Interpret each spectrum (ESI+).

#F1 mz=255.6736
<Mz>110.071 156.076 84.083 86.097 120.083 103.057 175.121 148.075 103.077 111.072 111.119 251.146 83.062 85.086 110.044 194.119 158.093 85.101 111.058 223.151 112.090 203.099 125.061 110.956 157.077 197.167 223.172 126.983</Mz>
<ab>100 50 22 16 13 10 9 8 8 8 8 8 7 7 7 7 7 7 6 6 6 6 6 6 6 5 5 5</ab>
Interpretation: Not annotated. Retention 145 s.

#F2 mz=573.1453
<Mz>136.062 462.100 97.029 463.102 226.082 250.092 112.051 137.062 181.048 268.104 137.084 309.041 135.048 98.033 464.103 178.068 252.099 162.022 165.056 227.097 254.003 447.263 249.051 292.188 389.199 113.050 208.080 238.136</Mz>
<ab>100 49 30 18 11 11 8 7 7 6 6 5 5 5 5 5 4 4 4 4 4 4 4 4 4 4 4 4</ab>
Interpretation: [M+H]+ of C19H25N8O11P; a weak lead is Nc1ccn(C2OC(CO)C(O)C2OP(=O)(O)OCC2OC(n3cnc4c(N)ncnc43)C(O)C2O)c(=O)n1 or something close to it. Likely class: Pyrimidine nucleotides. Retention 163 s.
Structure candidates for C19H25N8O11P [M+H]+, most likely first: 0.17 Nc1ccn(C2OC(COP(=O)(O)OC3C(CO)OC(n4cnc5c(N)ncnc54)C3O)C(O)C2O)c(=O)n1; 0.15 Nc1ccn(C2OC(COP(=O)(O)OC3C(O)C(CO)OC3n3cnc4c(N)ncnc43)C(O)C2O)c(=O)n1; 0.13 Nc1ccn(C2OC(CO)C(O)C2OP(=O)(O)OCC2OC(n3cnc4c(N)ncnc43)C(O)C2O)c(=O)n1; 0.05 CpA, Nc1ccn(C2OC(CO)C(OP(=O)(O)OCC3OC(n4cnc5c(N)ncnc54)C(O)C3O)C2O)c(=O)n1; 0.50 other
Peaks: 97.029 = C5H5O2+; 136.062 = C5H6N5+

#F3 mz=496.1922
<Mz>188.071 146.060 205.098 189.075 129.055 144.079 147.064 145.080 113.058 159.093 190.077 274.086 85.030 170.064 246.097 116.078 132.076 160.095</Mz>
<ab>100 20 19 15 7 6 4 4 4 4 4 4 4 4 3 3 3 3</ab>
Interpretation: Ion C22H30N3O10+, likely [M+H]+ of C22H29N3O10; structure open. Likely class: Carboxylic acids and derivatives. Retention 186 s.
Peaks: 129.055 = C6H9O3+; 146.060 = C9H8NO+; 188.071 = C11H10NO2+; 205.098 = C11H13N2O2+

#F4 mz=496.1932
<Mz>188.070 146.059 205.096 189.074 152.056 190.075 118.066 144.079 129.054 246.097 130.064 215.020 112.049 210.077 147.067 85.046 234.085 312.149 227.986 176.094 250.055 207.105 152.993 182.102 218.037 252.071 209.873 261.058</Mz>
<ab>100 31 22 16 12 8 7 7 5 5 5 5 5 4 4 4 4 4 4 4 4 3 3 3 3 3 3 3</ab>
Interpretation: Ion C22H30N3O10+, likely [M+H]+ of C22H29N3O10; structure open. Likely class: Carboxylic acids and derivatives. Retention 187 s.
Peaks: 112.049 = C4H6N3O+; 118.066 = C8H8N+; 129.054 = C6H9O3+; 130.064 = C9H8N+; 146.059 = C9H8NO+; 152.056 = C4H10NO5+; 188.070 = C11H10NO2+; 205.096 = C11H13N2O2+; 210.077 = C10H12NO4+; 215.020 = C8H7O7+; 246.097 = C10H16NO6+

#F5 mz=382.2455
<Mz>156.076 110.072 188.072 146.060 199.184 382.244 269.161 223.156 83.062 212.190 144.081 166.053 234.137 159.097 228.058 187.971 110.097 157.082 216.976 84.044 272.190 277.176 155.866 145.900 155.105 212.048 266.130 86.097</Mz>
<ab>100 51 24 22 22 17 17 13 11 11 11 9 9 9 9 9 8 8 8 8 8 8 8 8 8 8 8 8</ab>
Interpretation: Ion C18H32N5O4+, likely [M+H]+ of C18H31N5O4; structure open. Likely class: Polypeptides. This scan alone may not settle the call. Retention 189 s.
Peaks: 83.062 = C4H7N2+; 84.044 = C4H6NO+; 86.097 = C5H12N+; 110.097 = C7H12N+; 144.081 = C10H10N+; 146.060 = C9H8NO+; 156.076 = C6H10N3O2+; 188.072 = C11H10NO2+ (C7H22N4O2 lost); 223.156 = C11H19N4O+ (C7H13NO3 lost); 269.161 = C12H21N4O3+ (C6H11NO lost); 382.244 = C18H32N5O4+ precursor

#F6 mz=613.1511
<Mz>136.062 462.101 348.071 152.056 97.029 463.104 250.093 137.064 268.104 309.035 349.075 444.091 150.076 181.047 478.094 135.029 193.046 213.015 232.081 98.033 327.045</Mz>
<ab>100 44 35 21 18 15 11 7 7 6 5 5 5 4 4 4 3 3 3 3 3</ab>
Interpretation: Ion C20H26N10O11P+, likely [M+H]+ of C20H25N10O11P; structure open. Likely class: Purine nucleotides. Retention 207 s.
Structure candidates for C20H25N10O11P [M+H]+, most likely first: 0.24 Nc1nc2c(ncn2C2OC(CO)C(O)C2OP(=O)(O)OCC2OC(n3cnc4c(N)ncnc43)C(O)C2O)c(=O)[nH]1; 0.17 Nc1nc2c(ncn2C2OC(COP(=O)(O)OC3C(CO)OC(n4cnc5c(N)ncnc54)C3O)C(O)C2O)c(=O)[nH]1; 0.07 Nc1nc2c(ncn2C2OC(CO)C(OP(=O)(O)OCC3OC(n4cnc5c(N)ncnc54)C(O)C3O)C2O)c(=O)[nH]1; 0.03 Nc1nc2c(ncn2C2OC(COP(=O)(O)OCC3OC(n4cnc5c(N)ncnc54)C(O)C3O)C(O)C2O)c(=O)[nH]1; 0.49 other
Peaks: 97.029 = C5H5O2+; 136.062 = C5H6N5+

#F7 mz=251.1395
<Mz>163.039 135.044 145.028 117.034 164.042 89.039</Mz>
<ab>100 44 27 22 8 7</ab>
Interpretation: [M+H]+ of C13H18N2O3, probably Caffeoyl putrescin, NCCCCNC(=O)C=Cc1ccc(O)c(O)c1. Retention 211 s.
Structure candidates for C13H18N2O3 [M+H]+, most likely first: 0.88 Caffeoyl putrescin, NCCCCNC(=O)C=Cc1ccc(O)c(O)c1; 0.12 other
Peaks: 89.039 = C7H5+ (C6H14N2O3 lost); 117.034 = C8H5O+ (C5H14N2O2 lost); 135.044 = C8H7O2+ (C5H12N2O lost); 163.039 = C9H7O3+ caffeoyl acylium

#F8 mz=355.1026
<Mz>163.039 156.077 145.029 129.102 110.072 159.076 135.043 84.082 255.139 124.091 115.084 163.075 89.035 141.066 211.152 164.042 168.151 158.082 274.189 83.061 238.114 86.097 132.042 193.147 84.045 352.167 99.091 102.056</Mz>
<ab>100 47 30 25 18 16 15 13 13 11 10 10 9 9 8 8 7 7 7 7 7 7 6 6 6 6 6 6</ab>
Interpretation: Fragments with one fitting formula: 158.082 C7H12NO3+, 99.091 C5H11N2+, 86.097 C5H12N+, 84.082 C5H10N+, 84.045 C4H6NO+, 83.061 C4H7N2+. Retention 218 s.

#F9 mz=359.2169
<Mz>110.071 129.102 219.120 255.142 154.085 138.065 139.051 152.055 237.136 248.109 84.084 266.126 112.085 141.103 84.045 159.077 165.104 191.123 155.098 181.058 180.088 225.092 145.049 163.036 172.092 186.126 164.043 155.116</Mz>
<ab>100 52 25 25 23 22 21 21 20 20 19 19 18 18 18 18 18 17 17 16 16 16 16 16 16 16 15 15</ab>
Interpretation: Fragments with one fitting formula: 141.103 C7H13N2O+, 84.045 C4H6NO+. Retention 221 s.

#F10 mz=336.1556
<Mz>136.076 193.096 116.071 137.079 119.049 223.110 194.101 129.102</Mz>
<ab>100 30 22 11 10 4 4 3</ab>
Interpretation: [M+H]+ of C16H21N3O5; a weak lead is Gly-Tyr-Pro, NCC(=O)NC(Cc1ccc(O)cc1)C(=O)N1CCCC1C(=O)O or something close to it. Retention 223 s.
Structure candidates for C16H21N3O5 [M+H]+, most likely first: 0.43 Gly-Tyr-Pro, NCC(=O)NC(Cc1ccc(O)cc1)C(=O)N1CCCC1C(=O)O; 0.05 Tyr-Gly-Pro, NC(Cc1ccc(O)cc1)C(=O)NCC(=O)N1CCCC1C(=O)O; 0.52 other
Peaks: 116.071 = C5H10NO2+; 119.049 = C8H7O+; 136.076 = C8H10NO+; 193.096 = C10H13N2O2+ (C6H9NO3 lost)

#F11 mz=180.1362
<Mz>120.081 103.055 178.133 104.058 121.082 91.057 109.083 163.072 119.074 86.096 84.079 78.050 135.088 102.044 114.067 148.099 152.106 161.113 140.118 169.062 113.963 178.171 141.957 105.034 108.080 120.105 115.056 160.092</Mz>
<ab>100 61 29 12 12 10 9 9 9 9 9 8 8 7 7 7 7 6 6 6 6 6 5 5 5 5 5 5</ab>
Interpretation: Fragments with one fitting formula: 120.081 C8H10N+, 108.080 C7H10N+, 86.096 C5H12N+. Retention 227 s.

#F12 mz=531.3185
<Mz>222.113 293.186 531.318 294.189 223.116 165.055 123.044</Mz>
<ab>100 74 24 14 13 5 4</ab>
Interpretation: [M+H]+ of C28H42N4O6, probably Kukoamine A, O=C(CCc1ccc(O)c(O)c1)NCCCNCCCCNCCCNC(=O)CCc1ccc(O)c(O)c1. Likely class: Phenols. Retention 238 s.
Structure candidates for C28H42N4O6 [M+H]+, most likely first: 0.80 Kukoamine A, O=C(CCc1ccc(O)c(O)c1)NCCCNCCCCNCCCNC(=O)CCc1ccc(O)c(O)c1; 0.14 Kukoamine B, NCCCN(CCCCNCCCNC(=O)CCc1ccc(O)c(O)c1)C(=O)CCc1ccc(O)c(O)c1; 0.06 other
Peaks: 123.044 = C7H7O2+; 165.055 = C9H9O3+; 222.113 = C12H16NO3+; 293.186 = C16H25N2O3+; 531.318 = C28H43N4O6+ precursor

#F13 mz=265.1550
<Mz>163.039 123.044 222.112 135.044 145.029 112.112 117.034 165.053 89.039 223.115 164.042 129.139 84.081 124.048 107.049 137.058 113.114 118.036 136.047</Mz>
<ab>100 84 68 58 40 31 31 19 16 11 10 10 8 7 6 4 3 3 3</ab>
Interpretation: Ion C14H21N2O3+, likely [M+H]+ of C14H20N2O3; structure open. Retention 241 s.
Structure candidates for C14H20N2O3 [M+H]+, most likely first: 0.15 N-(5-aminopentyl)-3-(3,4-dihydroxyphenyl)prop-2-enamide, NCCCCCNC(=O)C=Cc1ccc(O)c(O)c1 (in silico); 0.85 other
Peaks: 84.081 = C5H10N+ (C9H11NO3 lost); 89.039 = C7H5+ (C7H16N2O3 lost); 107.049 = C7H7O+ (C7H14N2O2 lost); 112.112 = C7H14N+ (C7H7NO3 lost); 117.034 = C8H5O+ (C6H16N2O2 lost); 123.044 = C7H7O2+ (C7H14N2O lost); 129.139 = C7H17N2+ (C7H4O3 lost); 135.044 = C8H7O2+ (C6H14N2O lost); 145.029 = C9H5O2+ (C5H16N2O lost); 163.039 = C9H7O3+ (C5H14N2 lost); 165.053 = C9H9O3+ (C5H12N2 lost); 222.112 = C12H16NO3+ (C2H5N lost)

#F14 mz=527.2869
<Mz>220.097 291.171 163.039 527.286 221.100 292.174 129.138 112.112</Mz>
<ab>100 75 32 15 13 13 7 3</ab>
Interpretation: Tentatively O=C(C=Cc1ccc(O)c(O)c1)NCCCNCCCCNCCCNC(=O)C=Cc1ccc(O)c(O)c1 (C28H38N4O6, [M+H]+). Likely class: Cinnamic acids and derivatives. Retention 247 s.
Structure candidates for C28H38N4O6 [M+H]+, most likely first: 0.64 O=C(C=Cc1ccc(O)c(O)c1)NCCCNCCCCNCCCNC(=O)C=Cc1ccc(O)c(O)c1; 0.04 NCCCNCCCCN(CCCNC(=O)C=Cc1ccc(O)c(O)c1)C(=O)C=Cc1ccc(O)c(O)c1; 0.04 NCCCN(CCCCN(CCCN)C(=O)C=Cc1ccc(O)c(O)c1)C(=O)C=Cc1ccc(O)c(O)c1; 0.28 other
Peaks: 129.138 = C7H17N2+; 163.039 = C9H7O3+; 220.097 = C12H14NO3+; 291.171 = C16H23N2O3+; 527.286 = C28H39N4O6+ precursor

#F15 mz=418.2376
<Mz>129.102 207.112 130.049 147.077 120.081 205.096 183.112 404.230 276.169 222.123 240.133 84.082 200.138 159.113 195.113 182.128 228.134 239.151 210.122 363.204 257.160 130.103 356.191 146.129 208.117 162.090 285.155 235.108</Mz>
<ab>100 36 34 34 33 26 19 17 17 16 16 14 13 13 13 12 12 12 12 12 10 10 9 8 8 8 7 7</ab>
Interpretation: Formula candidates: C19H36N3O5S+ 0.11. Fragments with one fitting formula: 146.129 C6H16N3O+, 130.049 C5H8NO3+, 120.081 C8H10N+. Retention 253 s.

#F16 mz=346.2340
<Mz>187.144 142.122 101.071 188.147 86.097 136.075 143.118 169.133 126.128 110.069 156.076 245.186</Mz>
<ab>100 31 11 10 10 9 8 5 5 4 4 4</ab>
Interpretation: [M+H]+ of C16H31N3O5; a weak lead is Thr-Leu-Ile, CCC(C)C(NC(=O)C(CC(C)C)NC(=O)C(N)C(C)O)C(=O)O or something close to it. Likely class: Polypeptides. Retention 272 s.
Structure candidates for C16H31N3O5 [M+H]+, most likely first: 0.10 Thr-Ile-Leu, CCC(C)C(NC(=O)C(N)C(C)O)C(=O)NC(CC(C)C)C(=O)O; 0.08 Thr-Ile-Ile, CCC(C)C(NC(=O)C(NC(=O)C(N)C(C)O)C(C)CC)C(=O)O; 0.05 Thr-Leu-Ile, CCC(C)C(NC(=O)C(CC(C)C)NC(=O)C(N)C(C)O)C(=O)O; 0.04 Thr-Leu-Leu, CC(C)CC(NC(=O)C(CC(C)C)NC(=O)C(N)C(C)O)C(=O)O; 0.73 other
Peaks: 86.097 = C5H12N+; 101.071 = C4H9N2O+; 126.128 = C8H16N+; 136.075 = C8H10NO+; 142.122 = C8H16NO+; 143.118 = C7H15N2O+; 156.076 = C6H10N3O2+ (C10H22O3 lost); 169.133 = C9H17N2O+ (C7H15NO4 lost); 187.144 = C9H19N2O2+ (C7H13NO3 lost)

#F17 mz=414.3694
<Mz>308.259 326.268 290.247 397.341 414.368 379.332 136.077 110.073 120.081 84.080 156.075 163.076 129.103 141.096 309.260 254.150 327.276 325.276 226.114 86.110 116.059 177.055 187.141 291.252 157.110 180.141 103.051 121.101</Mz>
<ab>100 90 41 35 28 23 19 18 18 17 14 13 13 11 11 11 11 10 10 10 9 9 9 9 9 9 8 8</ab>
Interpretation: Ion C23H48N3O3+, likely [M+H]+ of C23H47N3O3; structure open. This scan alone may not settle the call. Retention 287 s.
Structure candidates for C23H47N3O3 [M+H]+, most likely first: 0.09 NCCCCNCCCNC(=O)CCCCCCCCCCCCCCC(=O)O (in silico); 0.04 CCCCCCCCCCOC(=O)CCCCC(=O)NCCCNCCCCN (in silico); 0.87 other
Peaks: 84.080 = C5H10N+; 103.051 = C3H7N2O2+; 120.081 = C8H10N+; 121.101 = C9H13+; 163.076 = C10H11O2+; 326.268 = C19H36NO3+ (C4H12N2 lost); 379.332 = C23H43N2O2+ (H2O + NH3 lost); 397.341 = C23H45N2O3+ (NH3 lost); 414.368 = C23H48N3O3+ precursor

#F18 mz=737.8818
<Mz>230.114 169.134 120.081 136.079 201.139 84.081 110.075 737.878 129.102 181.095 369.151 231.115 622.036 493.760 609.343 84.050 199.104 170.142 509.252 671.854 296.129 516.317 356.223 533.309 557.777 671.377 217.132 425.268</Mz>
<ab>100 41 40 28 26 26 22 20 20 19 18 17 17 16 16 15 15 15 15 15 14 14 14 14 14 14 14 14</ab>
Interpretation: Fragments with one fitting formula: 169.134 C9H17N2O+, 120.081 C8H10N+, 84.081 C5H10N+. Retention 288 s.

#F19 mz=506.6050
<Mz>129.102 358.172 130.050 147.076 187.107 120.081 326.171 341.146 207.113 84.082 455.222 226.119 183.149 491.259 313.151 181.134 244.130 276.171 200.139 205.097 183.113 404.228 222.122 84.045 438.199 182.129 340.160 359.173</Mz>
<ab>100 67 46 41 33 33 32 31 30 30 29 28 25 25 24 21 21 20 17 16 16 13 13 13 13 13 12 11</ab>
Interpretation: Fragments with one fitting formula: 130.050 C5H8NO3+, 120.081 C8H10N+, 84.045 C4H6NO+. Retention 292 s.

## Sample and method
Organism or sample type: Solanum tuberosum
Instrument: maXis Impact
Run details: treatment: Microwaved; material: potato tuber; flesh color: White; strain: Atlantic; method: C18 reversed-phase, positive polarity, maXis Impact
Dataset: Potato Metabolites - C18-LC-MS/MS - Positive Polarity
Tags: Potato metabolites
MassIVE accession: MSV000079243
